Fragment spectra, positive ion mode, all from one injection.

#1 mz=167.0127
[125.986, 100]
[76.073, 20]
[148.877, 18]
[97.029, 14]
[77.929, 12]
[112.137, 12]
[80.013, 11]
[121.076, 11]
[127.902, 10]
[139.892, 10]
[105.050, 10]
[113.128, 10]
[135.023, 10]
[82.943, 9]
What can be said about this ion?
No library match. No confident formula. Observed at 10.0 min. Collision energy 35.

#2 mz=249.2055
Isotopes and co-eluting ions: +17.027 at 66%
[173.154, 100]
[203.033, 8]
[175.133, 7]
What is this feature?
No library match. Tentative formulas, best first: C13H29O4+ 0.63. If right, neutral C13H28O4, [M+H]+. If C13H29O4+: fragment formulas: 175.133 C9H19O3+, 173.154 C10H21O2+. Observed at 10.6 min. Collision energy 35.

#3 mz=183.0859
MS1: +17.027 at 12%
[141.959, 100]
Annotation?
The ion is C6H15O6+. Some main peaks are unassigned, so the spectrum may be mixed. Observed at 10.7 min. Collision energy 35.

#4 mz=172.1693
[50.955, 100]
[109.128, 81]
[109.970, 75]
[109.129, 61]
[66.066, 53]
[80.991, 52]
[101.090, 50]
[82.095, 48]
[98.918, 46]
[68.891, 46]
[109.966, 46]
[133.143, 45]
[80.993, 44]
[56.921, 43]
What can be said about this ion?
Ion formula probably C10H22NO+. Some main peaks are unassigned, so the spectrum may be mixed. Observed at 10.8 min. Collision energy 35.

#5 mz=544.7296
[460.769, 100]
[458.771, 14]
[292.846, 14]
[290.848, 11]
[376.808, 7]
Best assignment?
Reads as inorganic or metal-containing ion. Observed at 11.3 min. Collision energy 35.

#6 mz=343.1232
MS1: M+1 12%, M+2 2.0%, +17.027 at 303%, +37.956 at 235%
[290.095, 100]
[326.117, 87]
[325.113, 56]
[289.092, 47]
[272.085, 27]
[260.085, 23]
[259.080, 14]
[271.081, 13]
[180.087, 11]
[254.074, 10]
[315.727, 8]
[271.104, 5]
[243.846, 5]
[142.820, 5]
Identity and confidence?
Ion formula probably C12H23O11+. Some main peaks are unassigned, so the spectrum may be mixed. Observed at 13.3 min. Collision energy 35.

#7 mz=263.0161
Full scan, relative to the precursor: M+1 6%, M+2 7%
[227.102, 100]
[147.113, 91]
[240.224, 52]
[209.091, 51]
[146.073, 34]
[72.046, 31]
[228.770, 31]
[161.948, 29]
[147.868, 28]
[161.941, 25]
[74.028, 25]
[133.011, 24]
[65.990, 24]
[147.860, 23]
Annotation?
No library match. No confident formula. Observed at 13.7 min. Collision energy 35.

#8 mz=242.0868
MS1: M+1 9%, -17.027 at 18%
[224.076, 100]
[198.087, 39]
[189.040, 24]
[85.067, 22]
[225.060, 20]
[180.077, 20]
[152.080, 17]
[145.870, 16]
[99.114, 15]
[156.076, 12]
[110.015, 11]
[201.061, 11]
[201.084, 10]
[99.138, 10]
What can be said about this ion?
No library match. No confident formula. Mass differences fit NH3 to 225.060, H2O to 224.076. Observed at 13.7 min. Collision energy 35.

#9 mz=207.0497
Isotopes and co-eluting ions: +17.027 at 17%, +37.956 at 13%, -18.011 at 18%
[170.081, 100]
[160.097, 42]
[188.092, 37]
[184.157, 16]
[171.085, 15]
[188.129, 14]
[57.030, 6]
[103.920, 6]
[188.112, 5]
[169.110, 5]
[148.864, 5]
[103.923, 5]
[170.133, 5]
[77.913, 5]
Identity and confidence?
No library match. No confident formula. Observed at 14.0 min. Collision energy 35.

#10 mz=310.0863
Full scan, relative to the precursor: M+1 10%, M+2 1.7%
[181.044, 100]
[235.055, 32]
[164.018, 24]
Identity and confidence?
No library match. Tentative formulas, best first: C18H13FNO3+ 0.13. Mass differences fit C2H5NO2 to 235.055, C5H7NO3 to 181.044. Observed at 14.1 min. Collision energy 35.

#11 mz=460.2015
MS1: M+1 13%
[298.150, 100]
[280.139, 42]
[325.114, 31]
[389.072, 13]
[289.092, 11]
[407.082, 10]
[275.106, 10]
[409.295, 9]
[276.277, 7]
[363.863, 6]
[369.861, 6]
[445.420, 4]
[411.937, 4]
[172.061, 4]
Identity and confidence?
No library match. No confident formula. Mass differences fit C6H10O5 to 298.150, C6H12O6 to 280.139. Observed at 14.3 min. Collision energy 35.

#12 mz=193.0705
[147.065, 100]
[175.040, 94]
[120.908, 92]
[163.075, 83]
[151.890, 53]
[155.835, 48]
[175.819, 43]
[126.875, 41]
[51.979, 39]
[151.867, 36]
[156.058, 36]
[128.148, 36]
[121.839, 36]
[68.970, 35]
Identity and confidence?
Ion formula probably C7H13O6+. Some main peaks are unassigned, so the spectrum may be mixed. Observed at 14.4 min. Collision energy 35.

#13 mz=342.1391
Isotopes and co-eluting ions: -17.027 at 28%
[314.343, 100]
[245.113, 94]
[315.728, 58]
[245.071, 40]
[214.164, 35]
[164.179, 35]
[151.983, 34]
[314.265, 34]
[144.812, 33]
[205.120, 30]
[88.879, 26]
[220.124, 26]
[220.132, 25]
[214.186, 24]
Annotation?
Ion formula probably C12H24NO10+. Another ion of the same compound would help confirm this. Some main peaks are unassigned, so the spectrum may be mixed. Observed at 14.6 min. Collision energy 35.

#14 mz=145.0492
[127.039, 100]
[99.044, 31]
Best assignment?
The ion is C6H9O4+. A better scan would help confirm this. Observed at 15.4 min. Collision energy 35.
Assigned peaks: 127.039: C6H7O3+ (loss of H2O); 99.044: C5H7O2+ (loss of CH2O2)

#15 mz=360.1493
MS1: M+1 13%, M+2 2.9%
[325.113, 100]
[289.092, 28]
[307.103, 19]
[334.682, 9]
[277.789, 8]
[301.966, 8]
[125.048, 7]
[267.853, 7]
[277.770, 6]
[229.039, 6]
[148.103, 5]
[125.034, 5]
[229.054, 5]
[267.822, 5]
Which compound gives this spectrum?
Ion formula probably C12H26NO11+. Observed at 15.5 min. Collision energy 35.
Assigned peaks: 325.113: C12H21O10+ (loss of H2O + NH3); 307.103: C12H19O9+ (loss of 2 H2O + NH3); 289.092: C12H17O8+ (loss of H9NO3)

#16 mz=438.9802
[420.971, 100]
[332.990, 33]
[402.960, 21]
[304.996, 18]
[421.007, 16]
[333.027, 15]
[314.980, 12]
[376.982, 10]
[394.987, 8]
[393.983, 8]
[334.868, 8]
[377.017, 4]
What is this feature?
Reads as inorganic or metal-containing ion. Observed at 16.0 min. Collision energy 35.

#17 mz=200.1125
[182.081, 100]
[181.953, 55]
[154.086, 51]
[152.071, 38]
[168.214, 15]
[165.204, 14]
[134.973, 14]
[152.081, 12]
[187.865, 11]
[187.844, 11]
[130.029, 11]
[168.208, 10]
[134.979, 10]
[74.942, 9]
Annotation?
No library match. No confident formula. Observed at 16.6 min. Collision energy 35.

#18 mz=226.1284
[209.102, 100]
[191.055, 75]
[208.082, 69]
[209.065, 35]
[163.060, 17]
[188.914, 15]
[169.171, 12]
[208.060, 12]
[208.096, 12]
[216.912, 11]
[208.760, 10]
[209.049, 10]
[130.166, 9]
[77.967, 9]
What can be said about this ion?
Ion formula probably C8H20NO6+. Some main peaks are unassigned, so the spectrum may be mixed. Observed at 17.1 min. Collision energy 35.

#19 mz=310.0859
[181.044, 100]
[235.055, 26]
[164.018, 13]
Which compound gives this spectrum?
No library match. Tentative formulas, best first: C18H13FNO3+ 0.12. Mass differences fit C2H5NO2 to 235.055, C5H7NO3 to 181.044. Observed at 17.2 min. Collision energy 35.

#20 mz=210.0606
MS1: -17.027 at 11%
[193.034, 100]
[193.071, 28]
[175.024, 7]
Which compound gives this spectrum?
Ion C6H12NO7+, likely [M+NH4]+ of C6H8O7; structure open. Observed at 17.4 min. Collision energy 35.
Ranked candidates for C6H8O7 [M+NH4]+: Citric acid, O=C(O)CC(O)(CC(=O)O)C(=O)O 0.21; 3,4,5,6-tetrahydroxy-3,4-dihydro-2H-pyran-2-carboxylic acid, O=C(O)C1OC(O)=C(O)C(O)C1O 0.07; Isocitric acid, O=C(O)CC(C(=O)O)C(O)C(=O)O 0.07; not listed 0.65
Assigned peaks: 193.034: C6H9O7+ (loss of NH3); 175.024: C6H7O6+ (loss of H2O + NH3)

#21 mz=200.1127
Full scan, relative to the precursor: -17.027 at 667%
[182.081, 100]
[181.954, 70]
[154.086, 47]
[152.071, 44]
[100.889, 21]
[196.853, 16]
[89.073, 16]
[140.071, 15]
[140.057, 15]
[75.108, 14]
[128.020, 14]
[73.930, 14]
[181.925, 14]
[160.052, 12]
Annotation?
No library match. No confident formula. Observed at 17.5 min. Collision energy 35.

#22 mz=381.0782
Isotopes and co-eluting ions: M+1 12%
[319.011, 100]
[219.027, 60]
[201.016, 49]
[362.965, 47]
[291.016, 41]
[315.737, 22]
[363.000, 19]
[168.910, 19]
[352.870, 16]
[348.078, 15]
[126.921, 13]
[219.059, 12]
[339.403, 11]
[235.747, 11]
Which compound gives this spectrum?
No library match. No confident formula. Mass differences fit C6H10O5 to 219.027, C6H12O6 to 201.016. Observed at 17.6 min. Collision energy 35.

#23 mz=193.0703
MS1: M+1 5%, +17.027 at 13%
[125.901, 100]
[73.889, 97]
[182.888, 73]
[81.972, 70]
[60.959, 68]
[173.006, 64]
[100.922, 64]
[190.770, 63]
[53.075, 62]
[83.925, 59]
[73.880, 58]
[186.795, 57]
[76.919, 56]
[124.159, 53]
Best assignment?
Ion formula probably C7H13O6+. Some main peaks are unassigned, so the spectrum may be mixed. Observed at 17.9 min. Collision energy 35.

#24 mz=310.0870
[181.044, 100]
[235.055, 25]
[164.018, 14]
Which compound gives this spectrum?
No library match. Tentative formulas, best first: C18H13FNO3+ 0.42; C11H21NO5PS+ 0.08. Mass differences fit C2H5NO2 to 235.055, C5H7NO3 to 181.044. Observed at 17.9 min. Collision energy 35.

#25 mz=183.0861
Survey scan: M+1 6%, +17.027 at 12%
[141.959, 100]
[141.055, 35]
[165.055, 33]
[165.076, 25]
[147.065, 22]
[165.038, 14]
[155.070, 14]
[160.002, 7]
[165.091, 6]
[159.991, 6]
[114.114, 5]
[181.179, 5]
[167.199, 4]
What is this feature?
Ion formula probably C6H15O6+. Some main peaks are unassigned, so the spectrum may be mixed. Observed at 18.2 min. Collision energy 35.

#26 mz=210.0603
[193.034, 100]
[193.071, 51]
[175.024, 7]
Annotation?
Ion C6H12NO7+, likely [M+NH4]+ of C6H8O7; structure open. Observed at 18.4 min. Collision energy 35.
Ranked candidates for C6H8O7 [M+NH4]+: Citric acid, O=C(O)CC(O)(CC(=O)O)C(=O)O 0.21; 3,4,5,6-tetrahydroxy-3,4-dihydro-2H-pyran-2-carboxylic acid, O=C(O)C1OC(O)=C(O)C(O)C1O 0.07; Isocitric acid, O=C(O)CC(C(=O)O)C(O)C(=O)O 0.07; not listed 0.65
Assigned peaks: 193.034: C6H9O7+ (loss of NH3); 175.024: C6H7O6+ (loss of H2O + NH3)

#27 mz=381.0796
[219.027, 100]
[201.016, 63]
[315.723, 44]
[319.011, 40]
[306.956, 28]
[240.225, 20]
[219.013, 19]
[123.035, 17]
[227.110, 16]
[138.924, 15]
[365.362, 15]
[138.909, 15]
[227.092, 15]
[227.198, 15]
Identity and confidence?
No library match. No confident formula. Mass differences fit C6H10O5 to 219.027, C6H12O6 to 201.016. Observed at 18.5 min. Collision energy 35.

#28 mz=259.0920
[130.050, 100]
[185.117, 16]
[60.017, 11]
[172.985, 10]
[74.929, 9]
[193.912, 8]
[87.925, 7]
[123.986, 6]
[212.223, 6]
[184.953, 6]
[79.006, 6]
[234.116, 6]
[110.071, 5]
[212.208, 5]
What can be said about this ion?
The ion at 130.050 would be the monomer if this is a proton-bound dimer. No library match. No confident formula. Mass differences fit C5H7NO3 to 130.050. Observed at 18.7 min. Collision energy 35.

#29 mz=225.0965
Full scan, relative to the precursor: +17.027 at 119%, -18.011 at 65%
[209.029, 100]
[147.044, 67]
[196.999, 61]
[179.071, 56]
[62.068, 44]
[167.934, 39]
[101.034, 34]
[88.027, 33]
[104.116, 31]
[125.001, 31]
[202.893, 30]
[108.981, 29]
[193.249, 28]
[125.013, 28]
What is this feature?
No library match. No confident formula. Observed at 19.0 min. Collision energy 35.

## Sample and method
Listed for the study as a whole: Petroselinum crispum, blank sample
Acquired on: LTQ-FT (Thermo Fisher Scientific)
Run details: cultivar: Paramount; organism: Petroselinum crispum; treatment: greenhouse grown, 34S labeled; tissue: shoot
Data set: LC-MS analysis of parsley
Accession: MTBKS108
